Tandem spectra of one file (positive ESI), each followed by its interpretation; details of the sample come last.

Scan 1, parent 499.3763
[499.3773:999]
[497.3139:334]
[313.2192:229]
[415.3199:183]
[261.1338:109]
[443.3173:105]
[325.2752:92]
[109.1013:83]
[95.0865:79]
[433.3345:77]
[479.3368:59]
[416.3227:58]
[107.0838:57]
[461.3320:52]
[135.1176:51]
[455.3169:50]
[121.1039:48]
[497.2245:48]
Losses from the precursor: C4H8 to 443.3173. Small ions: 135.1176 C10H15+, 95.0865 C7H11+. No formula scored well. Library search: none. It comes off at 6.6 min.

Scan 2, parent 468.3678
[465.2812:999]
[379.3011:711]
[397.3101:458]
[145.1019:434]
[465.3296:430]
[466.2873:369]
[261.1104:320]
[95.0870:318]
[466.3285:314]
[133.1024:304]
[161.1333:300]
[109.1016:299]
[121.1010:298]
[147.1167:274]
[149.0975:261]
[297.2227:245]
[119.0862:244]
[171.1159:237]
Best ion formula, uncertain: C27H50NO5+. Class: Steroids and steroid derivatives. (p = 0.80). It comes off at 5.0 min.
Peaks:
m/z 95.0870 C7H11+
m/z 109.1016 C8H13+
m/z 119.0862 C9H11+
m/z 121.1010 C9H13+
m/z 133.1024 C10H13+
m/z 145.1019 C11H13+
m/z 147.1167 C11H15+
m/z 149.0975 C10H13O+
m/z 161.1333 C12H17+
m/z 171.1159 C13H15+
m/z 379.3011 C27H39O+
m/z 397.3101 C27H41O2+
Chance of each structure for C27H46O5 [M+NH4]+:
CCC1C(O)C2C(CC(O)C3(C)C(C(C)CC(C)C(=O)O)CCC23)C2(C)CCC(O)CC12: 10%
none of these: 90%

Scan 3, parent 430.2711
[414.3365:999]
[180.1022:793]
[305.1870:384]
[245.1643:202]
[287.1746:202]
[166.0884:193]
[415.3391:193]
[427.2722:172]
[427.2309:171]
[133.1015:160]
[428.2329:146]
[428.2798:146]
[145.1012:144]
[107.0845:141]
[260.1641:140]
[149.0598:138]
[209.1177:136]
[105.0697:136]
Ion formula C24H41KNO3+; adduct and structure open. Another ion of the same compound would help confirm this. (p = 0.90). It comes off at 4.7 min.
Peaks:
m/z 105.0697 C8H9+
m/z 107.0845 C8H11+
m/z 133.1015 C10H13+
m/z 145.1012 C11H13+
m/z 149.0598 C9H9O2+
m/z 166.0884 C9H12NO2+
m/z 180.1022 C10H14NO2+
m/z 209.1177 C12H17O3+
m/z 260.1641 C16H22NO2+
m/z 305.1870 C17H30KO2+

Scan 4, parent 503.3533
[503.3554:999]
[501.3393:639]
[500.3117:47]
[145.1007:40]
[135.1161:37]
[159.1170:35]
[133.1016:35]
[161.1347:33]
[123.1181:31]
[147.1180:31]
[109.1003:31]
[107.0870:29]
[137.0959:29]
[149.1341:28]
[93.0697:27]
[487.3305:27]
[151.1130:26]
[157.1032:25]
Formula candidates: C34H47O3+ (score 0.47, explains 87%). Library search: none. It comes off at 5.8 min.

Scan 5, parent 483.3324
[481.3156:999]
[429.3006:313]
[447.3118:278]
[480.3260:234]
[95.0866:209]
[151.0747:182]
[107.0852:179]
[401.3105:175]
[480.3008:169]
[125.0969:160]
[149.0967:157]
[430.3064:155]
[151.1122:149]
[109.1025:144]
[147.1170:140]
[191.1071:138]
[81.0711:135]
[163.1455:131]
Best ion formula, uncertain: C27H47O7+. (p = 0.56). It comes off at 6.3 min.
Peaks:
m/z 81.0711 C6H9+
m/z 95.0866 C7H11+
m/z 107.0852 C8H11+
m/z 109.1025 C8H13+
m/z 125.0969 C8H13O+
m/z 147.1170 C11H15+
m/z 149.0967 C10H13O+
m/z 151.0747 C9H11O2+
m/z 151.1122 C10H15O+
m/z 191.1071 C12H15O2+
m/z 401.3105 C26H41O3+
m/z 429.3006 C27H41O4+
m/z 447.3118 C27H43O5+

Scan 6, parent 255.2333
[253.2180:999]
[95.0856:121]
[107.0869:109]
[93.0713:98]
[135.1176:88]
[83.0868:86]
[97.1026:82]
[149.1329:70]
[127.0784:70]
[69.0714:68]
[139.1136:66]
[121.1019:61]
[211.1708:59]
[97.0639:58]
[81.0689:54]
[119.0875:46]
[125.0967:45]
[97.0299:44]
Ion formula C16H31O2+; adduct and structure open. It comes off at 6.4 min.

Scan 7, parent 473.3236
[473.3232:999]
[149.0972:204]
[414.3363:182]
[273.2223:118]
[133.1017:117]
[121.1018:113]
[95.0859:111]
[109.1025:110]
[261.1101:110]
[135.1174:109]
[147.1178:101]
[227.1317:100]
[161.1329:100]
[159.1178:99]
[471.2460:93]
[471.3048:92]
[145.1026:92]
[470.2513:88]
Best ion formula, uncertain: C27H46NaO5+. Another ion of the same compound would help confirm this. (p = 0.78). It comes off at 5.0 min.
Peaks:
m/z 95.0859 C7H11+
m/z 109.1025 C8H13+
m/z 121.1018 C9H13+
m/z 133.1017 C10H13+
m/z 135.1174 C10H15+
m/z 145.1026 C11H13+
m/z 147.1178 C11H15+
m/z 149.0972 C10H13O+
m/z 159.1178 C12H15+
m/z 161.1329 C12H17+
m/z 261.1101 C13H18NaO4+
m/z 473.3232 C27H46NaO5+ precursor

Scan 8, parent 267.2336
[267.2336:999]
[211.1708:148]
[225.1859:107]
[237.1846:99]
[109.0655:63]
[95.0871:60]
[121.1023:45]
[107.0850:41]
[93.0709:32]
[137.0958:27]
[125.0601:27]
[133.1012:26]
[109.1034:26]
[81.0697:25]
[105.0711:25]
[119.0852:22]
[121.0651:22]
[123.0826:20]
Best ion formula, uncertain: C17H31O2+. (p = 0.74). It comes off at 6.6 min.
Peaks:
m/z 81.0697 C6H9+
m/z 93.0709 C7H9+
m/z 95.0871 C7H11+
m/z 105.0711 C8H9+
m/z 107.0850 C8H11+
m/z 109.0655 C7H9O+
m/z 119.0852 C9H11+
m/z 121.0651 C8H9O+
m/z 121.1023 C9H13+
m/z 123.0826 C8H11O+
m/z 125.0601 C7H9O2+
m/z 133.1012 C10H13+
m/z 137.0958 C9H13O+
m/z 211.1708 C13H23O2+
m/z 225.1859 C14H25O2+
m/z 237.1846 C15H25O2+
m/z 267.2336 C17H31O2+ precursor

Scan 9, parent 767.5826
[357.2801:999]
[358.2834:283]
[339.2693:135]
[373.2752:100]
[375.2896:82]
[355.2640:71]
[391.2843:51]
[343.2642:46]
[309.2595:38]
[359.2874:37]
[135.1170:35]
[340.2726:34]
Tentatively CC(CCC(=O)OC1CCC2(C)C(CCC3C2CC(O)C2(C)C(C(C)CCC(=O)O)CCC32)C1)C1CCC2C3CCC4CC(O)CCC4(C)C3CC(O)C12C or a related isomer (C48H78O7, [M+H]+). Class: Steroids and steroid derivatives. (p = 0.52). It comes off at 5.6 min.
Peaks:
m/z 339.2693 C24H35O+
m/z 343.2642 C23H35O2+
m/z 355.2640 C24H35O2+
m/z 357.2801 C24H37O2+
m/z 373.2752 C24H37O3+
m/z 375.2896 C24H39O3+
m/z 391.2843 C24H39O4+
Chance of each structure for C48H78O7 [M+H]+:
CC(CCC(=O)OC1CCC2(C)C(C1)CC(O)C1C2CCC2(C)C(C(C)CCC(=O)O)CCC12)C1CCC2C3C(O)CC4CC(O)CCC4(C)C3CCC12C: 12%
CC(CCC(=O)OC1CCC2(C)C(CCC3C2CC(O)C2(C)C(C(C)CCC(=O)O)CCC32)C1)C1CCC2C3CCC4CC(O)CCC4(C)C3CC(O)C12C: 8%
CC(CCC(=O)O)C1CCC2C3C(O)CC4CC(OC(=O)CCC(C)C5CCC6C7CCC8CC(O)CCC8(C)C7CC(O)C56C)CCC4(C)C3CCC12C: 3%
CC(CCC(=O)OC1CCC2(C)C(C1)CC(O)C1C2CCC2(C)C(C(C)CCC(=O)O)CCC12)C1CCC2C3CC(O)C4CC(O)CCC4(C)C3CCC12C: 3%
CC(CCC(=O)OC1CC2CC(O)CCC2(C)C2CCC3(C)C(C(C)CCC(=O)O)CCC3C12)C1CCC2C3C(O)CC4CC(O)CCC4(C)C3CCC12C: 3%
none of these: 71%

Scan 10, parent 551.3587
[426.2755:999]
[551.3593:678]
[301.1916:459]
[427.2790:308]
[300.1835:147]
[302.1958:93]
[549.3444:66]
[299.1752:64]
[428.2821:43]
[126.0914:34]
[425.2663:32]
Best ion formula, uncertain: C32H47N4O4+. (p = 0.50). It comes off at 4.6 min.
Peaks:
m/z 301.1916 C18H25N2O2+
m/z 426.2755 C25H36N3O3+
m/z 551.3593 C32H47N4O4+ precursor

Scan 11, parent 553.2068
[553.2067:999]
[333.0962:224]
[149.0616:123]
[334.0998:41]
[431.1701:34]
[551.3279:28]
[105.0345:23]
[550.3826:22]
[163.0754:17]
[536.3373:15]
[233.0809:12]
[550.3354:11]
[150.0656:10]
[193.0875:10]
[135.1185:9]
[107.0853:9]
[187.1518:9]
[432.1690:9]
Best ion formula, uncertain: C28H34NaO10+. A better scan would help confirm this. (p = 0.73). It comes off at 6.7 min.
Peaks:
m/z 105.0345 C7H5O+
m/z 107.0853 C8H11+
m/z 135.1185 C10H15+
m/z 149.0616 C9H9O2+
m/z 163.0754 C10H11O2+
m/z 193.0875 C11H13O3+
m/z 553.2067 C28H34NaO10+ precursor

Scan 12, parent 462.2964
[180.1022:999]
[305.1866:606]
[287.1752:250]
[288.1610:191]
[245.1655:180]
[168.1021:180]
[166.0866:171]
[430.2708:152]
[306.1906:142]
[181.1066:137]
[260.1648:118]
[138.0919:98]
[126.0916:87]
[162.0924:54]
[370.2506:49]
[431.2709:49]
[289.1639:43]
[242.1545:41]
Losses from the precursor: CH4O to 430.2708. Formula candidates: C23H45NO6P+ (score 0.35, explains 94%); C25H40N3O5+ (score 0.11, explains 95%). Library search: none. It comes off at 4.7 min.

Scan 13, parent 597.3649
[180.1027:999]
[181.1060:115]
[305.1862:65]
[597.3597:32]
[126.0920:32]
Likely Stercobilinogen, CCC1C(=O)NC(Cc2[nH]c(Cc3[nH]c(CC4NC(=O)C(C)C4CC)c(C)c3CCC(=O)O)c(CCC(=O)O)c2C)C1C (C33H48N4O6, [M+H]+). (p = 0.71). It comes off at 5.4 min.
Peaks:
m/z 180.1027 C10H14NO2+
Chance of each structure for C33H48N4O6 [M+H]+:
Stercobilinogen, CCC1C(=O)NC(Cc2[nH]c(Cc3[nH]c(CC4NC(=O)C(C)C4CC)c(C)c3CCC(=O)O)c(CCC(=O)O)c2C)C1C: 71%
none of these: 29%

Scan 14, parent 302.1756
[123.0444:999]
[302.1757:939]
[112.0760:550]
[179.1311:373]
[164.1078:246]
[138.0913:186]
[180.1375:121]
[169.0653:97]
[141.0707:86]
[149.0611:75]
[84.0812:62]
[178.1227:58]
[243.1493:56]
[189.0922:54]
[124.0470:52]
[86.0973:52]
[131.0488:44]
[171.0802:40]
Likely formula C18H23NO3 ([M+H]+, ion C18H24NO3+). (p = 0.87). It comes off at 4.8 min.
Peaks:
m/z 84.0812 C5H10N+
m/z 86.0973 C5H12N+
m/z 112.0760 C6H10NO+
m/z 123.0444 C7H7O2+
m/z 131.0488 C9H7O+
m/z 138.0913 C8H12NO+
m/z 141.0707 C11H9+
m/z 149.0611 C9H9O2+
m/z 164.1078 C10H14NO+
m/z 169.0653 C12H9O+
m/z 171.0802 C12H11O+
m/z 178.1227 C11H16NO+
m/z 180.1375 C11H18NO+
m/z 189.0922 C12H13O2+
m/z 302.1757 C18H24NO3+ precursor
Chance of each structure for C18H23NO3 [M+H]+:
O=C(C=CC=CCCc1ccc(O)c(O)c1)N1CCCCC1 (in silico): 17%
none of these: 83%

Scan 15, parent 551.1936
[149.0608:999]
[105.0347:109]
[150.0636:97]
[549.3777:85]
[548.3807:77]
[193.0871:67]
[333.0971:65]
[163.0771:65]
Likely formula C30H30O10 ([M+H]+, ion C30H31O10+). (p = 0.85). It comes off at 6.6 min.
Peaks:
m/z 105.0347 C7H5O+
m/z 149.0608 C9H9O2+
m/z 163.0771 C10H11O2+
m/z 193.0871 C11H13O3+
m/z 333.0971 C17H17O7+
Chance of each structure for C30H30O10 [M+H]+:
O=C(OCCOCCOC(=O)c1ccccc1C(=O)OCCOCCOC(=O)c1ccccc1)c1ccccc1 (in silico): 19%
none of these: 81%

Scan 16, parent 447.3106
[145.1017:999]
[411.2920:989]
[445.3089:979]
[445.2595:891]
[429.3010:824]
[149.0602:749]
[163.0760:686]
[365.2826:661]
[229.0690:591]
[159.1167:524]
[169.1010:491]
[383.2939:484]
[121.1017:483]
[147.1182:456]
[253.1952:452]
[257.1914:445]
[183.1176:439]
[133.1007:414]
Best ion formula, uncertain: C27H43O5+. (p = 0.86). It comes off at 5.1 min.
Peaks:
m/z 121.1017 C9H13+
m/z 133.1007 C10H13+
m/z 145.1017 C11H13+
m/z 147.1182 C11H15+
m/z 149.0602 C9H9O2+
m/z 159.1167 C12H15+
m/z 163.0760 C10H11O2+
m/z 169.1010 C13H13+
m/z 183.1176 C14H15+
m/z 253.1952 C19H25+
m/z 257.1914 C18H25O+
m/z 365.2826 C26H37O+
m/z 383.2939 C26H39O2+
m/z 411.2920 C27H39O3+
m/z 429.3010 C27H41O4+

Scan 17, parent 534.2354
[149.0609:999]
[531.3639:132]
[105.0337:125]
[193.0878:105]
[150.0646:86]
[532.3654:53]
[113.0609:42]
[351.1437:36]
Likely formula C27H32O10 ([M+NH4]+, ion C27H36NO10+). A better scan would help confirm this. (p = 0.86). It comes off at 6.4 min.
Peaks:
m/z 105.0337 C7H5O+
m/z 113.0609 C6H9O2+
m/z 149.0609 C9H9O2+
m/z 193.0878 C11H13O3+
Chance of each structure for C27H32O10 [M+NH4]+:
O=C(CCCC(=O)OCCOCCOC(=O)c1ccccc1)OCCOCCOC(=O)c1ccccc1 (in silico): 13%
CC(CC(=O)OCCOCCOC(=O)c1ccccc1)C(=O)OCCOCCOC(=O)c1ccccc1 (in silico): 3%
none of these: 84%

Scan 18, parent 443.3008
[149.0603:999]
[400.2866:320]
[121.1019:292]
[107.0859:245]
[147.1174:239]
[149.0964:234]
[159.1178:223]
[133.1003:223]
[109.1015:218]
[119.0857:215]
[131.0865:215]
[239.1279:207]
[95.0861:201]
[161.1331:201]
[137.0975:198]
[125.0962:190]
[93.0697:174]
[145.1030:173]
Small ions: 159.1178 C12H15+, 131.0865 C10H11+, 121.1019 C9H13+. Formula candidates: C24H43O7+ (score 0.36, explains 92%). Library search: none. It comes off at 5.0 min.

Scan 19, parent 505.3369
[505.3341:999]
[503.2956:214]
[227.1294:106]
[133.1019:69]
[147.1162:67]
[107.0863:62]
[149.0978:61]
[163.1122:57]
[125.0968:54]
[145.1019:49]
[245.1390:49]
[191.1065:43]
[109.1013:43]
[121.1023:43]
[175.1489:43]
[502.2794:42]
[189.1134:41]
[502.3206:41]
Small ions: 121.1023 C9H13+, 107.0863 C8H11+. No formula scored well. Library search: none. It comes off at 5.0 min.

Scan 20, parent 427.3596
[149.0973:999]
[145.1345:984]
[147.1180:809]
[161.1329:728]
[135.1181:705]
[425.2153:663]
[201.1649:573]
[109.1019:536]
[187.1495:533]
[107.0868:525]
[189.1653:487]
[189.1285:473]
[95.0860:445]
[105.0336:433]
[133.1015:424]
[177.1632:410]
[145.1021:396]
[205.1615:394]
Small ions: 147.1180 C11H15+, 145.1021 C11H13+, 135.1181 C10H15+, 109.1019 C8H13+, 107.0868 C8H11+. No formula scored well. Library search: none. It comes off at 6.6 min.

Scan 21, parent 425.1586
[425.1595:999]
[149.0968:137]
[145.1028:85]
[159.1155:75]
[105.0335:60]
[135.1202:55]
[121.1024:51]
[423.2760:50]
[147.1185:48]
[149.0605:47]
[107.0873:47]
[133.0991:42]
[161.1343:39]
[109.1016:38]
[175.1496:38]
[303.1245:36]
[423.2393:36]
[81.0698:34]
Small ions: 121.1024 C9H13+, 107.0873 C8H11+. Formula candidates: C22H26NaO7+ (score 0.08, explains 81%). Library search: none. It comes off at 6.0 min.

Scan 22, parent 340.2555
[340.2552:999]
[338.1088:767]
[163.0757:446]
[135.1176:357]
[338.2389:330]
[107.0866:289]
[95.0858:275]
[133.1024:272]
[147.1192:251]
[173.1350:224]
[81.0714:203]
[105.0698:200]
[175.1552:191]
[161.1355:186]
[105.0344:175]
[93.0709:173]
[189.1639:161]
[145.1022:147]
Small ions: 135.1176 C10H15+, 133.1024 C10H13+, 107.0866 C8H11+, 93.0709 C7H9+, 81.0714 C6H9+. No formula scored well. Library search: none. It comes off at 6.2 min.

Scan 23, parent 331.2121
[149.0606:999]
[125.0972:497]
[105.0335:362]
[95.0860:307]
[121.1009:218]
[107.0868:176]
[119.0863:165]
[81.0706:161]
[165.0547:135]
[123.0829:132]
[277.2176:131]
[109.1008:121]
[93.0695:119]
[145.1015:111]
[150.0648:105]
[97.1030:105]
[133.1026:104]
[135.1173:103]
Best ion formula, uncertain: C17H31O6+. Another ion of the same compound would help confirm this. (p = 0.77). It comes off at 5.3 min.
Peaks:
m/z 81.0706 C6H9+
m/z 93.0695 C7H9+
m/z 95.0860 C7H11+
m/z 97.1030 C7H13+
m/z 105.0335 C7H5O+
m/z 107.0868 C8H11+
m/z 109.1008 C8H13+
m/z 119.0863 C9H11+
m/z 121.1009 C9H13+
m/z 125.0972 C8H13O+
m/z 133.1026 C10H13+
m/z 135.1173 C10H15+
m/z 145.1015 C11H13+
m/z 149.0606 C9H9O2+
m/z 165.0547 C9H9O3+

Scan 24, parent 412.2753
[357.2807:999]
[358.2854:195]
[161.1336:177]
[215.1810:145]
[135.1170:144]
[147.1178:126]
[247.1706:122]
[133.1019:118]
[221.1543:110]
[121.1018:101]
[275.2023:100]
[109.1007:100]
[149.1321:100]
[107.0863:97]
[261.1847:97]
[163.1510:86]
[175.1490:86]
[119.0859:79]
Small ions: 161.1336 C12H17+, 147.1178 C11H15+, 107.0863 C8H11+. No formula scored well. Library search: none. It comes off at 5.9 min.

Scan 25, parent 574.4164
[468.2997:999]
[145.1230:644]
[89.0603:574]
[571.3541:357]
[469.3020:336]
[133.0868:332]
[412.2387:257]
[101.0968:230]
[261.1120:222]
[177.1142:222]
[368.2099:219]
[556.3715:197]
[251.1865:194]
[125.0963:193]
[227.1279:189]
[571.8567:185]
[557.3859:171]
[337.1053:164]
Small ions: 89.0603 C4H9O2+. Possible markers: 89.0603 (polyethylene glycol unit). No formula scored well. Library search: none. It comes off at 5.5 min.

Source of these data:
Species: Homo sapiens
Acquired on: impact
Clinical group: healthy
Material: feces
Method: C18 reverse phase, positive ESI, Bruker Maxis Impact
Extract: methanol-water (1:1)
Project: SEED Grants - - Fecal
